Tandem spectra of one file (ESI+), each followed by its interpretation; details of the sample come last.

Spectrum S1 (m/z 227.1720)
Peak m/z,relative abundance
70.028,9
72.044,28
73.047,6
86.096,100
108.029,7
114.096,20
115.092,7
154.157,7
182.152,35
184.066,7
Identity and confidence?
Ion C12H23N2O2+, likely [M+H]+ of C12H22N2O2; structure open. Class: Carboxylic acids and derivatives. This scan alone may not settle the call. Eluted at 1.5 min.
Assigned peaks: 182.152: C11H20NO+ | 86.096: C5H12N+ | 72.044: C3H6NO+ | 70.028: C3H4NO+
Structure candidates for C12H22N2O2 [M+H]+, most likely first: Cyclo(L-leucyl-leucyl), CC(C)CC1NC(=O)C(CC(C)C)NC1=O: 0.46 | Cyclo-(Leu-Ile), CCC(C)C1N=C(O)C(CC(C)C)N=C1O: 0.04 | none of these: 0.50

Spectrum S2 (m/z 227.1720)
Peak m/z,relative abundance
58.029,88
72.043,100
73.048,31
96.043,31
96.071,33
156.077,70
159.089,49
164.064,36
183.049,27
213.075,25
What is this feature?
Tentative composition C12H23N2O2+. This scan alone may not settle the call. Some main peaks are unassigned, so the spectrum may be mixed. Eluted at 1.5 min.

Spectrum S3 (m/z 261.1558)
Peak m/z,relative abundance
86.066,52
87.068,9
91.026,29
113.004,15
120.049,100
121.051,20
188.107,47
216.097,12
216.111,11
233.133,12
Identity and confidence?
Neutral losses: C2H7N to 216.097. Eluted at 1.5 min.

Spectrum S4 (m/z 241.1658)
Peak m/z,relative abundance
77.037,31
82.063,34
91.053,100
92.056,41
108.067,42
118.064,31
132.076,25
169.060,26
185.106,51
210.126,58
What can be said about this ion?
Not annotated. Eluted at 1.5 min.

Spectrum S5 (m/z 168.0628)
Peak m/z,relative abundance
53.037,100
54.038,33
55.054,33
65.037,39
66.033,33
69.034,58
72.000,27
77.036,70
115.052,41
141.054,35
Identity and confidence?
Ion C6H11NNaO3+, likely [M+Na]+ of C6H11NO3; structure open. This scan alone may not settle the call. Eluted at 1.6 min.
Assigned peaks: 69.034: C4H5O+ | 66.033: C4H4N+ | 55.054: C4H7+

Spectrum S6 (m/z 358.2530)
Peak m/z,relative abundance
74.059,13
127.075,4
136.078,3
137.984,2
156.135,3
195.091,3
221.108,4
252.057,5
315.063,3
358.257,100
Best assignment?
Small ions: 74.059 C3H8NO+. Eluted at 1.6 min.

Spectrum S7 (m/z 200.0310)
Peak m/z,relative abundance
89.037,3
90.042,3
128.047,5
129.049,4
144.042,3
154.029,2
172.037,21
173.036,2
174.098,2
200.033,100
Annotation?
Tentative composition C9H7NNaO3+. Eluted at 1.6 min.
Assigned peaks: 200.033: precursor | 172.037: C8H7NNaO2+ | 144.042: C7H7NNaO+ | 128.047: C7H7NNa+

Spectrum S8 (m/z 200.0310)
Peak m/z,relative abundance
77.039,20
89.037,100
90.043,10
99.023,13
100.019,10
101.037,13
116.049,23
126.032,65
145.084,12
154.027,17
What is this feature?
Ion C11H6NO3+, likely [M+H]+ of C11H5NO3; structure open. Eluted at 1.6 min.

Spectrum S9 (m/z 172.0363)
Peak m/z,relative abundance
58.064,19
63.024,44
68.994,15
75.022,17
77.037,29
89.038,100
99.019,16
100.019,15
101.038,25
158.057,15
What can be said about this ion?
Tentative composition C8H7NNaO2+. Eluted at 1.6 min.
Assigned peaks: 101.038: C8H5+ | 89.038: C7H5+ | 68.994: CH2NaO2+ | 63.024: C5H3+

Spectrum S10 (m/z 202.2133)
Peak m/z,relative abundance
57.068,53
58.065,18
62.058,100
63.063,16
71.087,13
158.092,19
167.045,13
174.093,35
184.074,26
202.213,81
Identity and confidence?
Small ions: 62.058 C2H8NO+, 57.068 C4H9+. Eluted at 1.7 min.

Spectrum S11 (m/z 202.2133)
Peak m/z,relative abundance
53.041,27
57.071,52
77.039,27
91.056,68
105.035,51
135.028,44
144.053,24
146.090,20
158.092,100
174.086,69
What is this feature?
Not annotated. Eluted at 1.7 min.

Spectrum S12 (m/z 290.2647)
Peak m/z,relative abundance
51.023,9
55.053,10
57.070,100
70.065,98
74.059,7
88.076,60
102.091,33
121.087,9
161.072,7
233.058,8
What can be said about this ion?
Tentative composition C16H36NO3+. This scan alone may not settle the call. Eluted at 1.7 min.
Assigned peaks: 121.087: C5H13O3+ | 102.091: C5H12NO+ | 88.076: C4H10NO+ | 74.059: C3H8NO+ | 70.065: C4H8N+ | 57.070: C4H9+ | 55.053: C4H7+ | 51.023: C4H3+
Structure candidates for C16H32O3 [M+NH4]+, most likely first: 16-hydroxypalmitic acid, O=C(O)CCCCCCCCCCCCCCCO: 0.15 | none of these: 0.85

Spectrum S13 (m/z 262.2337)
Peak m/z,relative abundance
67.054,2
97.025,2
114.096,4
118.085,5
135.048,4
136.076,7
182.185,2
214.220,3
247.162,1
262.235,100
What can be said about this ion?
Tentative composition C14H32NO3+. This scan alone may not settle the call. Eluted at 1.7 min.

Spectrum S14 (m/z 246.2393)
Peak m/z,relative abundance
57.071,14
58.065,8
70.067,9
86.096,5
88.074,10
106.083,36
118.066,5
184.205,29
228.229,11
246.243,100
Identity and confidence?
Composition C14H32NO2+; not identified further. This scan alone may not settle the call. Eluted at 1.7 min.
Assigned peaks: 246.243: precursor | 228.229: C14H30NO+ | 184.205: C12H26N+ | 88.074: C4H10NO+ | 86.096: C5H12N+ | 58.065: C3H8N+ | 57.071: C4H9+
Structure candidates for C14H28O2 [M+NH4]+, most likely first: Ethyl dodecanoate, CCCCCCCCCCCC(=O)OCC: 0.30 | Methyl tridecanoate, CCCCCCCCCCCCC(=O)OC: 0.04 | none of these: 0.66

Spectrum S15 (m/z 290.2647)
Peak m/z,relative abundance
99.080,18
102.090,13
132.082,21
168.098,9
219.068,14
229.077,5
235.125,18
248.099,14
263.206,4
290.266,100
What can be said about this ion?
Composition C16H36NO3+; not identified further. This scan alone may not settle the call. Eluted at 1.7 min.

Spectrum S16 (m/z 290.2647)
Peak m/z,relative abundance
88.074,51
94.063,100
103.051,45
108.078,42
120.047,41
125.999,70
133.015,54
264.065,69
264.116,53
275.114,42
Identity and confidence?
Composition C16H36NO3+; not identified further. This scan alone may not settle the call. Some main peaks are unassigned, so the spectrum may be mixed. Eluted at 1.7 min.

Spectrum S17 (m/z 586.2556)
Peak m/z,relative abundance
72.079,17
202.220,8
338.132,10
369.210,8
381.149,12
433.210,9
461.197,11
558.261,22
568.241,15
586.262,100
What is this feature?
Neutral losses: CO to 558.261. Eluted at 1.8 min.

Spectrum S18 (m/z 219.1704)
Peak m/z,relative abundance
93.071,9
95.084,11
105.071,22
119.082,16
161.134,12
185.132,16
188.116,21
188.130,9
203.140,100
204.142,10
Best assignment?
Unassigned. Eluted at 1.8 min.

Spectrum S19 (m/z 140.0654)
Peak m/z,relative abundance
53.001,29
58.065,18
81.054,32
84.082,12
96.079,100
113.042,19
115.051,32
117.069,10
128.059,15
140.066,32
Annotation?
No annotation. Eluted at 1.8 min.

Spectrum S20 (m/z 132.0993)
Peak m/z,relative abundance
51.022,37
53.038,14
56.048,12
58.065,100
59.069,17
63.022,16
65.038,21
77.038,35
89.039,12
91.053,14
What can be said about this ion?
Small ions: 58.065 C3H8N+, 56.048 C3H6N+. Eluted at 1.8 min.

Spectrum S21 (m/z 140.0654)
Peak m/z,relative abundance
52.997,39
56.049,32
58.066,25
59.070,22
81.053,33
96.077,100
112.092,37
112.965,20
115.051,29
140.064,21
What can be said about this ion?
Neutral losses: CO2 to 96.077. Eluted at 1.9 min.

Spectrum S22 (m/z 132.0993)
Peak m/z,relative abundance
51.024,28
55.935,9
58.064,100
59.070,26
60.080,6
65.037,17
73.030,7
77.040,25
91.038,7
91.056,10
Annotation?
Small ions: 60.080 C3H10N+, 58.064 C3H8N+. Eluted at 1.9 min.

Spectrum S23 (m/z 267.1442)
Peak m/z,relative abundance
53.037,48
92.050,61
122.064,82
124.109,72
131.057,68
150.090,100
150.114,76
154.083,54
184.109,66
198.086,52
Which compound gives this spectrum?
Not annotated. Eluted at 1.9 min.

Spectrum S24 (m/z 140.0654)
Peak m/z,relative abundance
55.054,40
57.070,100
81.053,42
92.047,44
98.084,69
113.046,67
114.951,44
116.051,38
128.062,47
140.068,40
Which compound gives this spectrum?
Unassigned. Eluted at 1.9 min.

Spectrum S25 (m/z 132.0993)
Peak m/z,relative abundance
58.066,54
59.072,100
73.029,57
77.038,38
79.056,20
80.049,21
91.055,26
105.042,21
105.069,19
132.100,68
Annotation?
Small ions: 58.066 C3H8N+. Eluted at 1.9 min.

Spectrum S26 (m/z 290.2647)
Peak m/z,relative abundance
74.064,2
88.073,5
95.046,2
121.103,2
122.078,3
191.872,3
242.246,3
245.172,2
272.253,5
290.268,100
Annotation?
Composition C16H36NO3+; not identified further. This scan alone may not settle the call. Eluted at 2.0 min.

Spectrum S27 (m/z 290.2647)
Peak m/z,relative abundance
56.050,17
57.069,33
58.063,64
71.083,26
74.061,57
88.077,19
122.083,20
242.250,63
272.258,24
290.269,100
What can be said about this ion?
Composition C16H36NO3+; not identified further. This scan alone may not settle the call. Eluted at 2.0 min.
Assigned peaks: 290.269: precursor | 272.258: C16H34NO2+ | 74.061: C3H8NO+ | 58.063: C3H8N+ | 57.069: C4H9+ | 56.050: C3H6N+

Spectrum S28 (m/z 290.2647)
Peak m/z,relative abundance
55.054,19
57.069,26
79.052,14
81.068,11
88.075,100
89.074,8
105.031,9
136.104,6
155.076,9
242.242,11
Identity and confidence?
Ion C16H36NO3+, likely [M+H]+ of C16H35NO3; structure open. Class: Organonitrogen compounds. This scan alone may not settle the call. Eluted at 2.0 min.
Assigned peaks: 88.075: C4H10NO+ | 81.068: C6H9+ | 79.052: C6H7+ | 57.069: C4H9+ | 55.054: C4H7+
Structure candidates for C16H35NO3 [M+H]+, most likely first: N,N-bis(2-hydroxyethyl)dodecan-1-amine oxide, CCCCCCCCCCCC[N+]([O-])(CCO)CCO: 0.40 | none of these: 0.60

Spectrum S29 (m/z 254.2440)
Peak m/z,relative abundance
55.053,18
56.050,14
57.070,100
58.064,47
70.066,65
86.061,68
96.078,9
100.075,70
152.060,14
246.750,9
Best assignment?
Ion C16H32NO+, likely [M+H]+ of C16H31NO; structure open. Eluted at 2.0 min.
Assigned peaks: 100.075: C5H10NO+ | 86.061: C4H8NO+ | 70.066: C4H8N+ | 58.064: C3H8N+ | 57.070: C4H9+ | 56.050: C3H6N+ | 55.053: C4H7+

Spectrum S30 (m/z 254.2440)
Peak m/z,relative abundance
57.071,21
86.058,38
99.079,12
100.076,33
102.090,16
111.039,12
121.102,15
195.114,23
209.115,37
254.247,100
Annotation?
Ion C16H32NO+, likely [M+H]+ of C16H31NO; structure open. This scan alone may not settle the call. Eluted at 2.0 min.
Assigned peaks: 254.247: precursor | 121.102: C9H13+ | 102.090: C5H12NO+ | 100.076: C5H10NO+ | 99.079: C6H11O+ | 86.058: C4H8NO+ | 57.071: C4H9+

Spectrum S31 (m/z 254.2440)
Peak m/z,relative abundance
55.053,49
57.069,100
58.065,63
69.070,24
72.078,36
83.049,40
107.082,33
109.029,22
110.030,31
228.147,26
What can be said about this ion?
Tentative composition C16H32NO+. This scan alone may not settle the call. Eluted at 2.0 min.
Assigned peaks: 83.049: C5H7O+ | 69.070: C5H9+ | 58.065: C3H8N+ | 57.069: C4H9+ | 55.053: C4H7+

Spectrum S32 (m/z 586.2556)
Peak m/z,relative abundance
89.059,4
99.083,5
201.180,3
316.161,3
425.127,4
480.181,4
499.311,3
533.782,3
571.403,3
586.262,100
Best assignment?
Small ions: 89.059 C4H9O2+. Eluted at 2.1 min.

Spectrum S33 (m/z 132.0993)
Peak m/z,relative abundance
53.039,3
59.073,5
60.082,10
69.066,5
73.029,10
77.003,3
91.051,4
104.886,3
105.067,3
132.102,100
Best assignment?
Unknown. Eluted at 2.1 min.

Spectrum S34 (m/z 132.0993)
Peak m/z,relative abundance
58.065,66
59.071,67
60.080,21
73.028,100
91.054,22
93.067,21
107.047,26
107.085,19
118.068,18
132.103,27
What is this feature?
Small ions: 73.028 C3H5O2+, 60.080 C3H10N+, 58.065 C3H8N+. Eluted at 2.1 min.

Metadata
Species: Antarctic bacteria
Instrument: Agilent QTOF
Title: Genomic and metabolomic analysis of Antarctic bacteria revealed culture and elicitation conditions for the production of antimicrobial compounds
Keywords: Metabolome, Antarctic, Bacteria
